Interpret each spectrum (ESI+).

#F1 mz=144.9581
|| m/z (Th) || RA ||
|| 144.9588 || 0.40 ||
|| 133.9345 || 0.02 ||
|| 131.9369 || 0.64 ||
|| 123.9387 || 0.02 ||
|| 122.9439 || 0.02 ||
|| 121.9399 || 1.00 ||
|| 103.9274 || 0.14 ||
Reads as inorganic or metal-containing ion. Retention 10.0 min.

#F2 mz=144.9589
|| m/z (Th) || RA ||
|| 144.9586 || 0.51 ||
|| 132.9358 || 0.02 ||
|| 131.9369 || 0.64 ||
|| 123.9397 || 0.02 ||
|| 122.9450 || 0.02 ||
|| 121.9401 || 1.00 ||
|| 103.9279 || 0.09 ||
Reads as inorganic or metal-containing ion. Retention 10.1 min.

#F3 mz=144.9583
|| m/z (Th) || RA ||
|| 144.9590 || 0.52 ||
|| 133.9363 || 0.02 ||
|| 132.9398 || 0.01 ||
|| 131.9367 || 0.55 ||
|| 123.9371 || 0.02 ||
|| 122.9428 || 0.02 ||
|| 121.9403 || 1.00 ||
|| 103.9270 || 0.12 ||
Reads as inorganic or metal-containing ion. Retention 10.1 min.

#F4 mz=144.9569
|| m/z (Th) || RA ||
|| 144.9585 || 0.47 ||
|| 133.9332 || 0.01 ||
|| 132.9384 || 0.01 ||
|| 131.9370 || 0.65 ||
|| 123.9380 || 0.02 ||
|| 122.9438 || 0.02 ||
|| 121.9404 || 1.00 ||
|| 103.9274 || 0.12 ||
Reads as inorganic or metal-containing ion. Retention 10.2 min.

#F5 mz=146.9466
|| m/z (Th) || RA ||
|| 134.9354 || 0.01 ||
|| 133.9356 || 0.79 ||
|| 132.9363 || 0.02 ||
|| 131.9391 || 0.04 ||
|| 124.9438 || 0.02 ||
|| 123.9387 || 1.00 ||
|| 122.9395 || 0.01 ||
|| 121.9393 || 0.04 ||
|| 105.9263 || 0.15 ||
Reads as inorganic or metal-containing ion. Retention 10.3 min.

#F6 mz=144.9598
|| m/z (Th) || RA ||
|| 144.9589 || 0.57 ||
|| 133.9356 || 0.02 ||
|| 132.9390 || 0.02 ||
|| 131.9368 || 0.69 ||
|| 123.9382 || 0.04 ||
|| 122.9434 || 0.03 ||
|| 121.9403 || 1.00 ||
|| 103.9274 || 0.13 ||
Reads as inorganic or metal-containing ion. Retention 10.3 min.

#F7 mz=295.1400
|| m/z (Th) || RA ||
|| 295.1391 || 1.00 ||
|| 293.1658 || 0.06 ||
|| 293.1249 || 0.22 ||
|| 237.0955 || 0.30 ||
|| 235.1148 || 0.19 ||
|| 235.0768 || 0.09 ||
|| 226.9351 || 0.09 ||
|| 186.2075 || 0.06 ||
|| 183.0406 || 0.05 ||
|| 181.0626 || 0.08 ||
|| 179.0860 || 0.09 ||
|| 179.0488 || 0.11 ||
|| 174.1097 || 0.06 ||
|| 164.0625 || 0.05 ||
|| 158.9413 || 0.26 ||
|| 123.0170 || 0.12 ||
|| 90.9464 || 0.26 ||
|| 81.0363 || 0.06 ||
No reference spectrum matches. Formula: undetermined. Retention 10.3 min.

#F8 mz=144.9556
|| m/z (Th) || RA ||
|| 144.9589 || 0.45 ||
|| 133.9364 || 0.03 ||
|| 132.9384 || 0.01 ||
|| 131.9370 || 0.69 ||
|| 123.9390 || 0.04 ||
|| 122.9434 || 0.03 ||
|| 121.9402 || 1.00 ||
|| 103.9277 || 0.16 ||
Reads as inorganic or metal-containing ion. Retention 10.4 min.

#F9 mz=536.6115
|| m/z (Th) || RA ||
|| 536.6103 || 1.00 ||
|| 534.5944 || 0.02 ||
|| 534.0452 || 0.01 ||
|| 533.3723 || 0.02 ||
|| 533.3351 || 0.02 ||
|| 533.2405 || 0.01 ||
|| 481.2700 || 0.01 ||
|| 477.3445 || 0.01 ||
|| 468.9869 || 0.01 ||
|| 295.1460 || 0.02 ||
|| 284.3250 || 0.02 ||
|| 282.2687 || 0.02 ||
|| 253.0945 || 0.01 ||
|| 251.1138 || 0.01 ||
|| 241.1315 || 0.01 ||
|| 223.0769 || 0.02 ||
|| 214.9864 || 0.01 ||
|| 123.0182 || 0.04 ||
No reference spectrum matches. Formula: undetermined. Fragments with one fitting formula: 123.0182 C5H3N2O2+. Retention 10.5 min.

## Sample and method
Instrument: maXis
Study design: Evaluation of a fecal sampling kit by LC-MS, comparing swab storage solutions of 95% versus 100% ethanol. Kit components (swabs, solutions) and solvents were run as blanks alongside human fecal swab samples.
Sample metadata: run type: blank
Study: 20200205 FecalKit LCMS Evaluation
